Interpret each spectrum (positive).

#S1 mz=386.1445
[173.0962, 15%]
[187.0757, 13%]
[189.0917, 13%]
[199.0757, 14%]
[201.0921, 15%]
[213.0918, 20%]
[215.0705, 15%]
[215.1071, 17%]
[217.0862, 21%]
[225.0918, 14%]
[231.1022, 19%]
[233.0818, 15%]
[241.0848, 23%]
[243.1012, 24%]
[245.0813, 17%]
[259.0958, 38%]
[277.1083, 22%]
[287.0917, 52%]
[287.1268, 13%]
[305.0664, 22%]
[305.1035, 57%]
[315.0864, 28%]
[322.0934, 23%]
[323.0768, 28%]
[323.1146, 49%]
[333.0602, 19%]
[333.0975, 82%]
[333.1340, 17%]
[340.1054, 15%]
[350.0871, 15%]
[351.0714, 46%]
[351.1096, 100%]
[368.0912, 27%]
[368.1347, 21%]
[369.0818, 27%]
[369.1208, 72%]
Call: Composition C17H24NO9+; not identified further. Confidence 1.00. Retention 111 s.
Annotated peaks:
173.0962: C12H13O+
187.0757: C12H11O2+
189.0917: C12H13O2+
199.0757: C13H11O2+
201.0921: C13H13O2+
213.0918: C14H13O2+
215.1071: C14H15O2+
217.0862: C13H13O3+
225.0918: C15H13O2+
231.1022: C14H15O3+
233.0818: C13H13O4+
243.1012: C15H15O3+
245.0813: C14H13O4+
277.1083: C15H17O5+
287.0917: C16H15O5+ (loss of CH9NO4)
305.0664: C15H13O7+ (loss of C2H11NO2)
305.1035: C16H17O6+ (loss of CH7NO3)
315.0864: C17H15O6+ (loss of H9NO3)
322.0934: C15H16NO7+ (loss of C2H8O2)
323.0768: C15H15O8+ (loss of C2H9NO)
333.0975: C17H17O7+ (loss of 2 H2O + NH3)
368.1347: C17H22NO8+ (loss of H2O)

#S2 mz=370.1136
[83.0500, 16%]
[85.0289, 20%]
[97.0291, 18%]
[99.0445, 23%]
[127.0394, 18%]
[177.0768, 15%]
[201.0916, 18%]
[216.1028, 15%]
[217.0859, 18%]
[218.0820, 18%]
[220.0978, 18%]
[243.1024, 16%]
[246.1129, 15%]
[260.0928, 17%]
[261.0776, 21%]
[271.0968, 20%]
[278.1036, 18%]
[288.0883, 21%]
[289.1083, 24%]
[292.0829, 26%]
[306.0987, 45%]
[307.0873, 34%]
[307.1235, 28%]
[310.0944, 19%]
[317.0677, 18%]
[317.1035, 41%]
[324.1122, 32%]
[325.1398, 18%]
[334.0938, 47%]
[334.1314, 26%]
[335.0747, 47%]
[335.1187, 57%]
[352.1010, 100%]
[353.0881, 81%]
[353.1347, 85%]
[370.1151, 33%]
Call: Ion formula probably C16H20NO9+. Retention 62 s.

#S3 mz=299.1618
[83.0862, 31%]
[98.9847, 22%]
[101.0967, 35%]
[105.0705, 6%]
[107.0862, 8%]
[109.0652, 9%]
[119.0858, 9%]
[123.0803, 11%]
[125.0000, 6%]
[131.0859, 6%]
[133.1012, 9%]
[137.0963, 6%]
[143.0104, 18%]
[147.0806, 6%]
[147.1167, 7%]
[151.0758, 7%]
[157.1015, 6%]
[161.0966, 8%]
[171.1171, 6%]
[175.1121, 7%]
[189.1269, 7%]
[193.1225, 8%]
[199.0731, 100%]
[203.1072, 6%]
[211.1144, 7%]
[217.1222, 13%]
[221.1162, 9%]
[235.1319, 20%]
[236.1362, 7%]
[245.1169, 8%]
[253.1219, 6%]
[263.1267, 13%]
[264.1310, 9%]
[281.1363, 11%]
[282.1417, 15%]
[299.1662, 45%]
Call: Tentatively Bis(2-butoxyethyl) hydrogen phosphate, CCCCOCCOP(=O)(O)OCCOCCCC (C12H27O6P, [M+H]+). Confidence 0.59. Retention 370 s.
Structure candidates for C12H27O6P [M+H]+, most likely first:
Bis(2-butoxyethyl) hydrogen phosphate, CCCCOCCOP(=O)(O)OCCOCCCC 59%
something else 41%
Annotated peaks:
83.0862: C6H11+
98.9847: H4O4P+
101.0967: C6H13O+
105.0705: C8H9+
107.0862: C8H11+
109.0652: C7H9O+
119.0858: C9H11+
123.0803: C8H11O+
125.0000: C2H6O4P+
131.0859: C10H11+
133.1012: C10H13+
137.0963: C9H13O+
143.0104: C2H8O5P+
147.0806: C10H11O+
147.1167: C11H15+
151.0758: C9H11O2+
157.1015: C12H13+
161.0966: C11H13O+
193.1225: C12H17O2+
199.0731: C6H16O5P+

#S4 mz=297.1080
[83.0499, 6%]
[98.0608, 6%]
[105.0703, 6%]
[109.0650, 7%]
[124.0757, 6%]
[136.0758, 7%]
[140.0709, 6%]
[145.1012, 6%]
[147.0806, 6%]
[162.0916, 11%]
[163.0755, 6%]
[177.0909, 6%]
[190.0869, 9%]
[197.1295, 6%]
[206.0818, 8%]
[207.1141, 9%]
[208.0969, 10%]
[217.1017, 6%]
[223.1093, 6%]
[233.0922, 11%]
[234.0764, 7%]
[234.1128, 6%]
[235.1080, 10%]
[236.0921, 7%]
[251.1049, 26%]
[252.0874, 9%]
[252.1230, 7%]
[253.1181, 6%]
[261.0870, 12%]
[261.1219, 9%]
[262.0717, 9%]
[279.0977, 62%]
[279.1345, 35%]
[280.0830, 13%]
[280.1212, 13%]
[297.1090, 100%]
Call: Ion formula probably C13H17N2O6+. Confidence 0.90. Retention 59 s.
Annotated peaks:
83.0499: C5H7O+
98.0608: C5H8NO+
105.0703: C8H9+
109.0650: C7H9O+
124.0757: C7H10NO+
136.0758: C8H10NO+
140.0709: C7H10NO2+
145.1012: C11H13+
147.0806: C10H11O+
162.0916: C10H12NO+
163.0755: C10H11O2+
177.0909: C11H13O2+
190.0869: C11H12NO2+
197.1295: C10H17N2O2+ (loss of C3O4)
206.0818: C11H12NO3+ (loss of C2H5NO3)
207.1141: C11H15N2O2+ (loss of C2H2O4)
208.0969: C11H14NO3+ (loss of C2H3NO3)
233.0922: C12H13N2O3+ (loss of CH2O2 + H2O)
234.0764: C12H12NO4+ (loss of CH5NO2)
235.1080: C12H15N2O3+ (loss of CH2O3)
236.0921: C12H14NO4+ (loss of CH3NO2)
252.0874: C12H14NO5+ (loss of CH3NO)
253.1181: C12H17N2O4+ (loss of CO2)
261.0870: C13H13N2O4+ (loss of 2 H2O)
262.0717: C13H12NO5+ (loss of H2O + NH3)
279.0977: C13H15N2O5+ (loss of H2O)
280.0830: C13H14NO6+ (loss of NH3)
297.1090: precursor

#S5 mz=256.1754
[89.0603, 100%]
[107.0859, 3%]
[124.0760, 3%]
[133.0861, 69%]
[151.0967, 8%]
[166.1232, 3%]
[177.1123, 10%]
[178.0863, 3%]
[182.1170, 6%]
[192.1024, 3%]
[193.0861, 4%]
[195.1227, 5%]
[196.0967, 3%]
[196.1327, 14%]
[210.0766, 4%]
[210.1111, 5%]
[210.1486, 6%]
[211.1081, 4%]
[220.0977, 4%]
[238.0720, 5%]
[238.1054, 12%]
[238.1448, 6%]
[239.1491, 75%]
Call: Likely pentaethylene glycol, OCCOCCOCCOCCOCCO (C10H22O6, [M+NH4]+). Class: Organooxygen compounds. Confidence 0.88. Retention 148 s.
Structure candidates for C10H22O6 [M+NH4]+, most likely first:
pentaethylene glycol, OCCOCCOCCOCCOCCO 88%
something else 12%
Annotated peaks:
89.0603: C4H9O2+ (*CCOCCO)
133.0861: C6H13O3+ (*CCOCCOCCO)
151.0967: C6H15O4+ (*OCCOCCOCCO)
177.1123: C8H17O4+ (*CCOCCOCCOCCO)
195.1227: C8H19O5+ (*OCCOCCOCCOCCO)
239.1491: C10H23O6+ (loss of NH3)

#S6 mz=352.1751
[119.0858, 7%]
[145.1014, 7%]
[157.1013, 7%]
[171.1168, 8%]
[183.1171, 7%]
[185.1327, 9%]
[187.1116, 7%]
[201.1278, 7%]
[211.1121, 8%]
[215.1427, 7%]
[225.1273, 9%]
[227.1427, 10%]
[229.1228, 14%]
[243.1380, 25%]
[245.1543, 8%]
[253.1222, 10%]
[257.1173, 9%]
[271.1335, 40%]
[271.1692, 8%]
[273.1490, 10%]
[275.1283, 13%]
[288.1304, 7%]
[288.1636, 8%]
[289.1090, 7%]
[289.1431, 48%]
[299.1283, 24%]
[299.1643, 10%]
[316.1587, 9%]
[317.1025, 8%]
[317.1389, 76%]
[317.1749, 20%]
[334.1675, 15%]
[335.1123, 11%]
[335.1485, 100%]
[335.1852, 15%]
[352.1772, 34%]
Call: Ion C18H26NO6+, likely [M+NH4]+ of C18H22O6; structure open. Retention 354 s.

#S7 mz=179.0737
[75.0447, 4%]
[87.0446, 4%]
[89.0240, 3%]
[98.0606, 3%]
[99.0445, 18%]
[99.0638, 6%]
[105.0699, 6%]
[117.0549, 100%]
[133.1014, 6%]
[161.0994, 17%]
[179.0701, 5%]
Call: Ion C7H15O3S+, likely [M]+ of C7H15O3S; structure open. Confidence 0.86. Retention 36 s.
Annotated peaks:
99.0445: C5H7O2+ (loss of C2H8OS)
117.0549: C5H9O3+ (loss of C2H6S)

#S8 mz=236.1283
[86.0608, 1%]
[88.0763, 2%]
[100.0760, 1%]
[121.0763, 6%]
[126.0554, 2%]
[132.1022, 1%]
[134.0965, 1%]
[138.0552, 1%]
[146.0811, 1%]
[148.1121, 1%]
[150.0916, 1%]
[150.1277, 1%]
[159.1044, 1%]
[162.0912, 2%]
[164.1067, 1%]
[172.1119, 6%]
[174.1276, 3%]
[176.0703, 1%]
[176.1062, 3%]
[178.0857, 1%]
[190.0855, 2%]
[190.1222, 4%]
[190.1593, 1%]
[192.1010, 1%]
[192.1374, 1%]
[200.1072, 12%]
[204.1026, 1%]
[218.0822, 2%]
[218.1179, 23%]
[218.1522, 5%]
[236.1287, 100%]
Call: Ion C13H18NO3+, likely [M+H]+ of C13H17NO3; structure open. Confidence 0.89. Retention 38 s.
Structure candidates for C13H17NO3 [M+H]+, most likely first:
Virosine B, O=C1C=C2CC3C(O)CC2(O1)C1CCCCN31 8%
O=C1C=C2CC(O)C3CC2(O1)C1CCCCN31 4%
something else 88%
Annotated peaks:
86.0608: C4H8NO+
88.0763: C4H10NO+
100.0760: C5H10NO+
126.0554: C6H8NO2+
132.1022: C6H14NO2+
134.0965: C9H12N+
138.0552: C7H8NO2+ (loss of C6H10O)
146.0811: C6H12NO3+ (loss of C7H6)
148.1121: C10H14N+ (loss of C3H4O3)
150.0916: C9H12NO+ (loss of C4H6O2)
150.1277: C10H16N+ (loss of C3H2O3)
162.0912: C10H12NO+ (loss of C3H6O2)
164.1067: C10H14NO+ (loss of C3H4O2)
172.1119: C12H14N+ (loss of CH2O2 + H2O)
174.1276: C12H16N+ (loss of CH2O3)
176.0703: C10H10NO2+ (loss of C3H8O)
190.1222: C12H16NO+ (loss of CH2O2)
200.1072: C13H14NO+ (loss of 2 H2O)
204.1026: C12H14NO2+ (loss of CH4O)
218.1179: C13H16NO2+ (loss of H2O)
236.1287: precursor

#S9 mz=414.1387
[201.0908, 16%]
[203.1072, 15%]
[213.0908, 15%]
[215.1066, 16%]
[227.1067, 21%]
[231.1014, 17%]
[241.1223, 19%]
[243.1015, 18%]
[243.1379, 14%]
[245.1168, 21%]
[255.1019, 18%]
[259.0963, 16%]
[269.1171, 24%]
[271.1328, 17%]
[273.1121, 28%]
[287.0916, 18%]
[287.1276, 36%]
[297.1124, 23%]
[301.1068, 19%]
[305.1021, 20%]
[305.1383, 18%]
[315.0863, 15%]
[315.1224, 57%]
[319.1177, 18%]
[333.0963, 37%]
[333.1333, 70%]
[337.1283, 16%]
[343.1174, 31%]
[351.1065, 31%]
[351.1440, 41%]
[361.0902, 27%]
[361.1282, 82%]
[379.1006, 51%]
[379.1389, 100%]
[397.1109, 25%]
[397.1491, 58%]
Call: Ion C18H24NO10+, likely [M+NH4]+ of C18H20O10; structure open. Retention 227 s.

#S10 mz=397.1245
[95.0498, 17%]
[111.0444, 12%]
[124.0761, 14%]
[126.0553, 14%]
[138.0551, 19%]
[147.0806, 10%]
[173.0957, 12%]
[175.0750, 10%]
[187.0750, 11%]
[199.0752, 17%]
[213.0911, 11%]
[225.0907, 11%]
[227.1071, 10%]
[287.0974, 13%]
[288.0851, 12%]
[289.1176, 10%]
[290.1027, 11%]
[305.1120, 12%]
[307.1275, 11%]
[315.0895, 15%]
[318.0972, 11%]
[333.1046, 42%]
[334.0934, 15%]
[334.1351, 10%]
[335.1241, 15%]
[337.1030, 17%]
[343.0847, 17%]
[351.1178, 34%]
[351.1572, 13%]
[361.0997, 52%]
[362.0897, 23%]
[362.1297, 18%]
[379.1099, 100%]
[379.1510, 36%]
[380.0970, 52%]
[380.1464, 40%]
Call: Low-mass fragments fit 138.0551 C7H8NO2+, 126.0553 C6H8NO2+, 124.0761 C7H10NO+, 111.0444 C6H7O2+, 95.0498 C6H7O+. No confident formula. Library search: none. Retention 70 s.

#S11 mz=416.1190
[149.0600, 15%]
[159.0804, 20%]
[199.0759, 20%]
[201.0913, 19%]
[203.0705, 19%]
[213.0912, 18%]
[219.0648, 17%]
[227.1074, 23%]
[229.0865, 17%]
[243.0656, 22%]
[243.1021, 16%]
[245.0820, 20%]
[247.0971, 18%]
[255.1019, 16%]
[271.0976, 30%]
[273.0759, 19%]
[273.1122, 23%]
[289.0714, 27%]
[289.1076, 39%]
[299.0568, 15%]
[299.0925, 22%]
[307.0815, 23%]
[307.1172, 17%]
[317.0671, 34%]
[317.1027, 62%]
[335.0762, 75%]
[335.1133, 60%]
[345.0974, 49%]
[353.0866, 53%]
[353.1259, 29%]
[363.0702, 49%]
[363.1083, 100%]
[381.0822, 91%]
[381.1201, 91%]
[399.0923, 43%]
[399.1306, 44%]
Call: Ion C17H22NO11+, likely [M+NH4]+ of C17H18O11; structure open. Confidence 0.92. Retention 78 s.
Annotated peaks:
149.0600: C9H9O2+
159.0804: C11H11O+
199.0759: C13H11O2+
201.0913: C13H13O2+
203.0705: C12H11O3+
213.0912: C14H13O2+
219.0648: C12H11O4+
227.1074: C15H15O2+
229.0865: C14H13O3+
243.0656: C14H11O4+
243.1021: C15H15O3+
245.0820: C14H13O4+
247.0971: C14H15O4+
255.1019: C16H15O3+
271.0976: C16H15O4+
273.0759: C15H13O5+
273.1122: C16H17O4+
289.0714: C15H13O6+
289.1076: C16H17O5+
299.0568: C16H11O6+
307.0815: C15H15O7+
317.0671: C16H13O7+ (loss of CH9NO4)
335.0762: C16H15O8+ (loss of CH7NO3)
353.0866: C16H17O9+ (loss of CH5NO2)
381.0822: C17H17O10+ (loss of H2O + NH3)
399.0923: C17H19O11+ (loss of NH3)

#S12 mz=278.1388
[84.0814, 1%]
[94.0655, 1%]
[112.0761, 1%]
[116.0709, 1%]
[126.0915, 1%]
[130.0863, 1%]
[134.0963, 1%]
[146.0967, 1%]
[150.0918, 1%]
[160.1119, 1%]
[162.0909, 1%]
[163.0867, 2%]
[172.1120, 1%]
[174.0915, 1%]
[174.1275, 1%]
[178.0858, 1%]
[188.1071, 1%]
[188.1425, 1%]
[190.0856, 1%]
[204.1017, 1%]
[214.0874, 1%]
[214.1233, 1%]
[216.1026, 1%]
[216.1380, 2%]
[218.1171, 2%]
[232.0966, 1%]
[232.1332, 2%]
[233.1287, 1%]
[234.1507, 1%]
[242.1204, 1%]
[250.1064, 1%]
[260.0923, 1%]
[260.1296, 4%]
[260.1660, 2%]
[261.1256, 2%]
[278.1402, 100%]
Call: Ion C15H20NO4+, likely [M+H]+ of C15H19NO4; structure open. Confidence 0.78. Retention 37 s.
Annotated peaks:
84.0814: C5H10N+
94.0655: C6H8N+
112.0761: C6H10NO+
116.0709: C5H10NO2+
126.0915: C7H12NO+
130.0863: C6H12NO2+
134.0963: C9H12N+
146.0967: C10H12N+
150.0918: C9H12NO+
160.1119: C11H14N+
162.0909: C10H12NO+
172.1120: C12H14N+
174.0915: C11H12NO+
174.1275: C12H16N+
178.0858: C10H12NO2+
188.1071: C12H14NO+ (loss of C3H6O3)
204.1017: C12H14NO2+ (loss of C3H6O2)
214.0874: C13H12NO2+ (loss of C2H8O2)
214.1233: C14H16NO+ (loss of CH2O2 + H2O)
216.1026: C13H14NO2+ (loss of C2H6O2)
216.1380: C14H18NO+ (loss of CH2O3)
232.0966: C13H14NO3+ (loss of C2H6O)
232.1332: C14H18NO2+ (loss of CH2O2)
260.1296: C15H18NO3+ (loss of H2O)
278.1402: precursor

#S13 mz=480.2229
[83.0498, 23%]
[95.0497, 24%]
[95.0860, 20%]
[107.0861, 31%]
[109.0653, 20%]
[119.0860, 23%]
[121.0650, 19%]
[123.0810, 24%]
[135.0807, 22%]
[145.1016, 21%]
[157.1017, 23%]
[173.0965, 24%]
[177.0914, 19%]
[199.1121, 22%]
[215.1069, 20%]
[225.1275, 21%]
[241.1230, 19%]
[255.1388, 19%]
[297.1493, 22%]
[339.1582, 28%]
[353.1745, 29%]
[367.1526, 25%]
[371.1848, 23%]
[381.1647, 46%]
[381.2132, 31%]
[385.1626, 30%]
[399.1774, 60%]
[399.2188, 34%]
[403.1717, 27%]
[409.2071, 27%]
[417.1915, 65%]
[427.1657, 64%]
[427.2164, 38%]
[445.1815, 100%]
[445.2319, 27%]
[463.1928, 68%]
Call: Ion formula probably C24H34NO9+. This ion alone may not settle the call. Retention 405 s.

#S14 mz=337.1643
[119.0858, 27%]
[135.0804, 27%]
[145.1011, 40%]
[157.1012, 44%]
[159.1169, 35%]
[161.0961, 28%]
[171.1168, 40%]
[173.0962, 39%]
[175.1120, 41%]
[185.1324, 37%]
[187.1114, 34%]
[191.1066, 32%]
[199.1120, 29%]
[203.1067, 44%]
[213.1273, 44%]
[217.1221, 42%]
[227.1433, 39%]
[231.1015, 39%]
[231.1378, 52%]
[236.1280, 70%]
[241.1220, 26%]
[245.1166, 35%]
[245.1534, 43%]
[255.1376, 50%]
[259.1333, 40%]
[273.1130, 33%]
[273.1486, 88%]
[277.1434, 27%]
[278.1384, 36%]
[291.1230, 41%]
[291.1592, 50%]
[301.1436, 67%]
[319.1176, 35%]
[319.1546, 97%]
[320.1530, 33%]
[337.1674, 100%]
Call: Losses from the precursor: H2O to 319.1546, 2 H2O to 301.1436, CH2O2 to 291.1592, CH2O2 + H2O to 273.1486. Low-mass fragments fit 171.1168 C13H15+, 161.0961 C11H13O+, 159.1169 C12H15+, 157.1012 C12H13+, 145.1011 C11H13+, 135.0804 C9H11O+, 119.0858 C9H11+. No confident formula. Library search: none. Retention 347 s.

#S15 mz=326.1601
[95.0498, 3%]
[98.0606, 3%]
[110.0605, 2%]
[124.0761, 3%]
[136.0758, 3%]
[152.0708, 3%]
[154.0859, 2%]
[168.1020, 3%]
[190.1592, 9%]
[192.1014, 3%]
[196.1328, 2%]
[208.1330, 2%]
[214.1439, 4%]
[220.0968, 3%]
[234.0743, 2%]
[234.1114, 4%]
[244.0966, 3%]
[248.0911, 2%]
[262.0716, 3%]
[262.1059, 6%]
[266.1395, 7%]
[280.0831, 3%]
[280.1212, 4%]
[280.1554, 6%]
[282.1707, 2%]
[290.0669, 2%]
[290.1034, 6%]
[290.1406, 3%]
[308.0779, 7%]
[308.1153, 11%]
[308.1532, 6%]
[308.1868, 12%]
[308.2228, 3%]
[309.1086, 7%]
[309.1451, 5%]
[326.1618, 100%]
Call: Ion formula probably C16H24NO6+. A better scan would help confirm this. Retention 39 s.

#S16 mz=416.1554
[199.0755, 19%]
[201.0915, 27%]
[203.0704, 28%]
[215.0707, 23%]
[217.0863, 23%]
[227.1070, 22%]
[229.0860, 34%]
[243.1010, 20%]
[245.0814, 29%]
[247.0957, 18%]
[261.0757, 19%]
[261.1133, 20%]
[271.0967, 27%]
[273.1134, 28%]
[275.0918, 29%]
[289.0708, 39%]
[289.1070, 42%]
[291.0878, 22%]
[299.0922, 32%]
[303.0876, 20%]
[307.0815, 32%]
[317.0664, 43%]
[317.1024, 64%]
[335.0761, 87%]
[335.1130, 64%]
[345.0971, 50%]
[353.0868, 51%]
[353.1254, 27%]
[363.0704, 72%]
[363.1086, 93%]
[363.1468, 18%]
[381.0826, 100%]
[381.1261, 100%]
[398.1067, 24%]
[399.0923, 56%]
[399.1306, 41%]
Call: Ion C18H26NO10+, likely [M+NH4]+ of C18H22O10; structure open. Confidence 0.97. Retention 90 s.
Annotated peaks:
199.0755: C13H11O2+
201.0915: C13H13O2+
203.0704: C12H11O3+
215.0707: C13H11O3+
217.0863: C13H13O3+
227.1070: C15H15O2+
261.1133: C15H17O4+
271.0967: C16H15O4+
273.1134: C16H17O4+
275.0918: C15H15O5+
289.0708: C15H13O6+
289.1070: C16H17O5+
291.0878: C15H15O6+
299.0922: C17H15O5+
303.0876: C16H15O6+
307.0815: C15H15O7+
317.0664: C16H13O7+ (loss of C2H13NO3)
317.1024: C17H17O6+ (loss of CH9NO4)
335.0761: C16H15O8+ (loss of C2H11NO2)
335.1130: C17H19O7+ (loss of CH7NO3)
345.0971: C18H17O7+ (loss of H9NO3)
353.0868: C16H17O9+ (loss of C2H9NO)
363.1086: C18H19O8+ (loss of 2 H2O + NH3)
399.1306: C18H23O10+ (loss of NH3)

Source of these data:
Source given for the study: environmental samples
Instrument: Q Exactive
Preparation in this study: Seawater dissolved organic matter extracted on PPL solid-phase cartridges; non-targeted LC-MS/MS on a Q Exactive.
Extract: PPL solid-phase extraction
Setting: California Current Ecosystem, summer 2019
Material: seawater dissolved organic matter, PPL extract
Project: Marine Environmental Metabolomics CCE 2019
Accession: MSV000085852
